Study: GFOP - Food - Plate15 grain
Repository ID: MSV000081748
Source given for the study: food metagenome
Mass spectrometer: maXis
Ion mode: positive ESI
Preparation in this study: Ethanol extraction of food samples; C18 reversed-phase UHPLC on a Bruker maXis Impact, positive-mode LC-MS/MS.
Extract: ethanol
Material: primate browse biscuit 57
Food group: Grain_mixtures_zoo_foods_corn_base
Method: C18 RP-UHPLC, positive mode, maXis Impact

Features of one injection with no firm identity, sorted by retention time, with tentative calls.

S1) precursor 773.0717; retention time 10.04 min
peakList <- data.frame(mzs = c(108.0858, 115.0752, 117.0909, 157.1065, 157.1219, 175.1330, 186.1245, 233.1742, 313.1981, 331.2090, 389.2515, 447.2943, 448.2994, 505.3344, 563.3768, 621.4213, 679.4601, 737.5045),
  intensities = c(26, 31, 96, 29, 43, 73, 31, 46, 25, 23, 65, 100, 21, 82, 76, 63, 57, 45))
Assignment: No annotation.

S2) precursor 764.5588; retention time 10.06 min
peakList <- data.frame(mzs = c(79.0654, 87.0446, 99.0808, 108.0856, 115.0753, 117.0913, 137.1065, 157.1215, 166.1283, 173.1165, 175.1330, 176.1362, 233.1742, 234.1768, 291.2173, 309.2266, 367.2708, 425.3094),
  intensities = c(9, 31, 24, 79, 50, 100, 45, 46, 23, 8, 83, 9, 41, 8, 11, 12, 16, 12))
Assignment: Fragments with one fitting formula: 137.1065 C8H13N2+, 117.0913 C6H13O2+, 99.0808 C6H11O+, 87.0446 C4H7O2+.

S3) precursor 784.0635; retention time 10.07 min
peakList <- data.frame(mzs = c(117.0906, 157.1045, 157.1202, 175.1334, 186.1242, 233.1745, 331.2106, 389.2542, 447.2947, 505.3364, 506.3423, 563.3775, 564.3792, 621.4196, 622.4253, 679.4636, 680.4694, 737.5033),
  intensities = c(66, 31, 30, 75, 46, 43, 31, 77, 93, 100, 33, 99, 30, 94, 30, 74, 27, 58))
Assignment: Unknown.

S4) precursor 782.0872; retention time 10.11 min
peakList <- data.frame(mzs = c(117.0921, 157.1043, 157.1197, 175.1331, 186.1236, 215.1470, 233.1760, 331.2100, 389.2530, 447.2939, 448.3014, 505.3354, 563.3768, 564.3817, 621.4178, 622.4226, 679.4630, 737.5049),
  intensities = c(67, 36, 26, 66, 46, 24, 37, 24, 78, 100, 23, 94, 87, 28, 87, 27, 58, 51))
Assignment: Unassigned.

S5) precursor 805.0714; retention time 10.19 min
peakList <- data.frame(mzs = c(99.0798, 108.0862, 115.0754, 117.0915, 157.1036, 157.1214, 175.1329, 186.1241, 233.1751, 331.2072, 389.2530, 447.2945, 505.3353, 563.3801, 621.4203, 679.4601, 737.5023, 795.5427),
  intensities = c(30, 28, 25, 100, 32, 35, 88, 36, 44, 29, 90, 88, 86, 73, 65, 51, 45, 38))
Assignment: Fragments with one fitting formula: 117.0915 C6H13O2+.

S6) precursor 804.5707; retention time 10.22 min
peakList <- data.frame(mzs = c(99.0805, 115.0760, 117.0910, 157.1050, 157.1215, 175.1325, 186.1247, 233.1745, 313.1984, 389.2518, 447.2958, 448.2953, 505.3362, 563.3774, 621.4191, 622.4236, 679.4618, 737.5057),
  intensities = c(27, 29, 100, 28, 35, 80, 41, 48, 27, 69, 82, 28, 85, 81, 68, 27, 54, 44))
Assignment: Fragments with one fitting formula: 115.0760 C6H11O2+.

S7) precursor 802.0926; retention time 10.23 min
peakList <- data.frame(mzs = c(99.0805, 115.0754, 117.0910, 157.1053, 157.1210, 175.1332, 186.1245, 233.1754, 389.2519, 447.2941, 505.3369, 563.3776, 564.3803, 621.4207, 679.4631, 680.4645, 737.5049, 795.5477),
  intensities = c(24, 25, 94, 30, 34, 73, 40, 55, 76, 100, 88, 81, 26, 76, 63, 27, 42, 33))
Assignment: No confident match or formula.

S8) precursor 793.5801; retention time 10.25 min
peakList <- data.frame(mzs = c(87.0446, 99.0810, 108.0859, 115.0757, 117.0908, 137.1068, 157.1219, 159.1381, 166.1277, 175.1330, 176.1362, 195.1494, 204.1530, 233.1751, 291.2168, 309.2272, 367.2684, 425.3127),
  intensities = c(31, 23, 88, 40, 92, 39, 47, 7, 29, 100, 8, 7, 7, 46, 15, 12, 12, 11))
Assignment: Fragments with one fitting formula: 159.1381 C9H19O2+, 137.1068 C8H13N2+, 115.0757 C6H11O2+, 99.0810 C6H11O+, 87.0446 C4H7O2+.

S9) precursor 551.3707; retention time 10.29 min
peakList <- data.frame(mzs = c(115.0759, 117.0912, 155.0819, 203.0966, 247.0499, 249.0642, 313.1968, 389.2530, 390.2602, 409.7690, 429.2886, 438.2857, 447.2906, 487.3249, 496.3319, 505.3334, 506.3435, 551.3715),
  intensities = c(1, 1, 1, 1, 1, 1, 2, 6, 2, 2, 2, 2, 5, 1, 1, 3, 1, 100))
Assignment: Fragments with one fitting formula: 117.0912 C6H13O2+, 115.0759 C6H11O2+.

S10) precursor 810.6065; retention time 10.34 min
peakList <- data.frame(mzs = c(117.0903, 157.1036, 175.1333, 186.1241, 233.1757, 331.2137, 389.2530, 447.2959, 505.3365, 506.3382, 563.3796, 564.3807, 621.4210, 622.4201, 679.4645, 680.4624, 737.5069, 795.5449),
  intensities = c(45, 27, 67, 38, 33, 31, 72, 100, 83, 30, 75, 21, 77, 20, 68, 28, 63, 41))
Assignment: Best ion formula, uncertain: C46H85NO8P+. This scan alone may not settle the call.

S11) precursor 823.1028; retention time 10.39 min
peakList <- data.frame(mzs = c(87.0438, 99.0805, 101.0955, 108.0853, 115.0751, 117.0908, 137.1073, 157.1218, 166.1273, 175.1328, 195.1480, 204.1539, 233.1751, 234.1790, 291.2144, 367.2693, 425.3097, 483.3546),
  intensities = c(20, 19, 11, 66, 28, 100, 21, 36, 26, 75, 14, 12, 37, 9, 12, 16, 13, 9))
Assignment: Fragments with one fitting formula: 137.1073 C8H13N2+, 87.0438 C4H7O2+.

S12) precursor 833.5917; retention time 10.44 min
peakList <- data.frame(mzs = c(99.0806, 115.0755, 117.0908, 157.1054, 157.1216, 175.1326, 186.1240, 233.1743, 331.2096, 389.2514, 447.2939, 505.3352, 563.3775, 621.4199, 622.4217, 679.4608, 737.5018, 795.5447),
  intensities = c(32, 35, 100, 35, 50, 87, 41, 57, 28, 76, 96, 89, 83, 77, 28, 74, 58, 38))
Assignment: Not annotated.

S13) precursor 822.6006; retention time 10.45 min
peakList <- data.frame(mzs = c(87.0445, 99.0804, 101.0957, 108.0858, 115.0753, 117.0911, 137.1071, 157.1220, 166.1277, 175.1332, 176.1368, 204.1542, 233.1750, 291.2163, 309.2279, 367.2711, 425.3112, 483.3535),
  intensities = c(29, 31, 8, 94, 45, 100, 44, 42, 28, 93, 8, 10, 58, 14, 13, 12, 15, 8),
  assignment = c("C4H7O2+", "C6H11O+", "C6H13O+", NA, "C6H11O2+", "C6H13O2+", NA, "C9H17O2+", NA, "C9H19O3+", NA, NA, "C12H25O4+", "C15H31O5+", NA, NA, NA, NA))
Assignment: Best ion formula, uncertain: C45H86NNaO8P+.

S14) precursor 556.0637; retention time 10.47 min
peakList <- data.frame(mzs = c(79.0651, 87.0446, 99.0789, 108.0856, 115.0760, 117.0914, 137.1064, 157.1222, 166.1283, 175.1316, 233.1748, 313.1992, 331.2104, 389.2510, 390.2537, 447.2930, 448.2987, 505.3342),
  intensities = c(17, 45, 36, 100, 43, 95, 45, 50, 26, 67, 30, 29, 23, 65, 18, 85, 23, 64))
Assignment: Fragments with one fitting formula: 117.0914 C6H13O2+, 115.0760 C6H11O2+, 87.0446 C4H7O2+.

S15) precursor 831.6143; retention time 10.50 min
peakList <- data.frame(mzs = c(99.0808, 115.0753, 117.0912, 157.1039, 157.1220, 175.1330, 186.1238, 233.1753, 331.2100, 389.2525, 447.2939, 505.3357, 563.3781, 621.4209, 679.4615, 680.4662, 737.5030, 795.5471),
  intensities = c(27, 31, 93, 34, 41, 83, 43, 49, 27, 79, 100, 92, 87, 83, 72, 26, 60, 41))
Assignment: Fragments with one fitting formula: 99.0808 C6H11O+.

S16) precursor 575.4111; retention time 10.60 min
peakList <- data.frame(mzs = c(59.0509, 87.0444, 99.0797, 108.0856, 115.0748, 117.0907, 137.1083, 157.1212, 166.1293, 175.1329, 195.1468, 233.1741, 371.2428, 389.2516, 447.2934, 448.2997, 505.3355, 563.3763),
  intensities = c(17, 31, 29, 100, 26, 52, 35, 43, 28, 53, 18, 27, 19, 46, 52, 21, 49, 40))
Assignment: Fragments with one fitting formula: 87.0444 C4H7O2+.

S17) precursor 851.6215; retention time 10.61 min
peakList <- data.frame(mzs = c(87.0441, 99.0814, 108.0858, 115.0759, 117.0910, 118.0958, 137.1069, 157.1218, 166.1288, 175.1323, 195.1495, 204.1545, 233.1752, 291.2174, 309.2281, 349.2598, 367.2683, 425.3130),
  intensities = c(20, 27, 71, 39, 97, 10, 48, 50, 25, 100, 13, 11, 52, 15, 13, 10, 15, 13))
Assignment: Fragments with one fitting formula: 137.1069 C8H13N2+, 115.0759 C6H11O2+, 99.0814 C6H11O+, 87.0441 C4H7O2+.

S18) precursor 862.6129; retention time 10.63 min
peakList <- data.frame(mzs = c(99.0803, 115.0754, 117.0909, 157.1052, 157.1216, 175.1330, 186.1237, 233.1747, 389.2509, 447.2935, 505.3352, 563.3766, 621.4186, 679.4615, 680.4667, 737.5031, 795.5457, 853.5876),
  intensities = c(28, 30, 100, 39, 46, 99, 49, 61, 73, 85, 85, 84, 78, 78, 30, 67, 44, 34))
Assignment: No confident match or formula.

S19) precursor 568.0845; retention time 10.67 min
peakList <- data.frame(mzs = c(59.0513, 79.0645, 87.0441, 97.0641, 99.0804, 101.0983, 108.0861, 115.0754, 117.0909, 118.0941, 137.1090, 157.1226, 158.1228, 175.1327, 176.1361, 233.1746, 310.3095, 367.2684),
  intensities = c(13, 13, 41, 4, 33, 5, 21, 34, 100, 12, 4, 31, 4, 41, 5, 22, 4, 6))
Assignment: Fragments with one fitting formula: 157.1226 C9H17O2+, 87.0441 C4H7O2+.

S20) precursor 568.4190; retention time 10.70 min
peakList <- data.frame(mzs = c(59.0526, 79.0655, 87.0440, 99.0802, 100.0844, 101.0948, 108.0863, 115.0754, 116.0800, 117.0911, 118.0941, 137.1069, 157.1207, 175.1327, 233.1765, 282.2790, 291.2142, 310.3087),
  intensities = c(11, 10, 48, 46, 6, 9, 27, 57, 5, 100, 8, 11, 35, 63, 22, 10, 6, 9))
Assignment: Fragments with one fitting formula: 137.1069 C8H13N2+, 87.0440 C4H7O2+.

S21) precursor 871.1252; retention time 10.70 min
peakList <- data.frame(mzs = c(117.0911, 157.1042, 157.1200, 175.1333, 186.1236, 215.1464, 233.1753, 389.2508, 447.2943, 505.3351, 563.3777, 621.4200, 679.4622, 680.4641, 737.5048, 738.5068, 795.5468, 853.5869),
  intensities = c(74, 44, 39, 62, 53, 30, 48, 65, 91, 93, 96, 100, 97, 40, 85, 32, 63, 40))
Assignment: Unknown.

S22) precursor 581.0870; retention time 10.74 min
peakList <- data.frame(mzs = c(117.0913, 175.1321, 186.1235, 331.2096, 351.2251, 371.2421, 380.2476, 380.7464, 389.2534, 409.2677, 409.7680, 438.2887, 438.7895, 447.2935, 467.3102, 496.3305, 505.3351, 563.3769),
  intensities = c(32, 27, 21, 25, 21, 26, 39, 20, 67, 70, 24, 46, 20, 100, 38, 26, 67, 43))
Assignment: Fragments with one fitting formula: 117.0913 C6H13O2+.

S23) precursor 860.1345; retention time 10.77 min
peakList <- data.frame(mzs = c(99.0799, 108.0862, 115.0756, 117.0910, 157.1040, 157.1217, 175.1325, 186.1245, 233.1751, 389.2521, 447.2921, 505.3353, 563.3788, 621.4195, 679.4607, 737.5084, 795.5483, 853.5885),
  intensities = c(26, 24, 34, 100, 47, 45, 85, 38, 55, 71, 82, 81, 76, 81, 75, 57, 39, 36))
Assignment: Fragments with one fitting formula: 115.0756 C6H11O2+.

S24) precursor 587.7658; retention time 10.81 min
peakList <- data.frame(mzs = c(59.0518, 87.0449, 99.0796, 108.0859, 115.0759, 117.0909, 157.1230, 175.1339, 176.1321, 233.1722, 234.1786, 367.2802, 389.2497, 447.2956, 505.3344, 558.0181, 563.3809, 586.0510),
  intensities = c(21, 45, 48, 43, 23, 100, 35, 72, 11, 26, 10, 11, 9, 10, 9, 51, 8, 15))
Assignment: Fragments with one fitting formula: 157.1230 C9H17O2+, 115.0759 C6H11O2+, 87.0449 C4H7O2+.

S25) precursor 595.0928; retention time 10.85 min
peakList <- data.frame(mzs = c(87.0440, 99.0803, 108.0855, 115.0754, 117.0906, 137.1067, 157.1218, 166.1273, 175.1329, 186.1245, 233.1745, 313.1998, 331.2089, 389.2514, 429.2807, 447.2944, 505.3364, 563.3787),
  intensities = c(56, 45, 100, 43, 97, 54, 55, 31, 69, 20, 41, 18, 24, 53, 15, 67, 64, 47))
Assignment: Fragments with one fitting formula: 137.1067 C8H13N2+, 87.0440 C4H7O2+.
